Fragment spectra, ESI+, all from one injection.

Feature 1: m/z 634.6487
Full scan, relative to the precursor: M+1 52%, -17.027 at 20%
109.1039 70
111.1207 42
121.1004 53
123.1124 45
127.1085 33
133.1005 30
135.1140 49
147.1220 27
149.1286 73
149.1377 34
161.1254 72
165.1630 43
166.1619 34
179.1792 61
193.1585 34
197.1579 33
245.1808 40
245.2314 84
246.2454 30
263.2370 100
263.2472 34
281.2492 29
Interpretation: Tentative composition C42H84NO2+. Some main peaks are unassigned, so the spectrum may be mixed. RT 8.9 min. Energy setting: 20.

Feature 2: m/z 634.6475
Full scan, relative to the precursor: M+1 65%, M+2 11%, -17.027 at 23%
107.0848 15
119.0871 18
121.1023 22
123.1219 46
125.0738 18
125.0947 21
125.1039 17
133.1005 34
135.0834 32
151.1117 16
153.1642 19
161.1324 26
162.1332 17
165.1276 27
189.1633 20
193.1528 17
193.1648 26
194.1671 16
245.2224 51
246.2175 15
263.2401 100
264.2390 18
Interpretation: Fragments with one fitting formula: 165.1276 C11H17O+, 161.1324 C12H17+, 153.1642 C11H21+, 133.1005 C10H13+, 107.0848 C8H11+. RT 8.9 min. Energy setting: 20.

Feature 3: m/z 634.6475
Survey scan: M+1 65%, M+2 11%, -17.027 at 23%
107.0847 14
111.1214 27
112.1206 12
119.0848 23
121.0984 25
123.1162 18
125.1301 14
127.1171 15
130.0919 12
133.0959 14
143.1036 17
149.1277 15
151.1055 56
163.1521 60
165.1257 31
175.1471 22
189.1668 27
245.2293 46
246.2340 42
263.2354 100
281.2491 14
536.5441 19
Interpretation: Fragments with one fitting formula: 149.1277 C6H17N2O2+, 123.1162 C9H15+, 119.0848 C9H11+, 107.0847 C8H11+. RT 8.9 min. Energy setting: 20.

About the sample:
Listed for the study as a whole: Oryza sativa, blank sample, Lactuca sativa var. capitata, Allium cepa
MS platform: Waters Xevo G2 Q-Tof
This injection: tissue: leaf, stem; organism: Lactuca sativa var. capitata
Dataset: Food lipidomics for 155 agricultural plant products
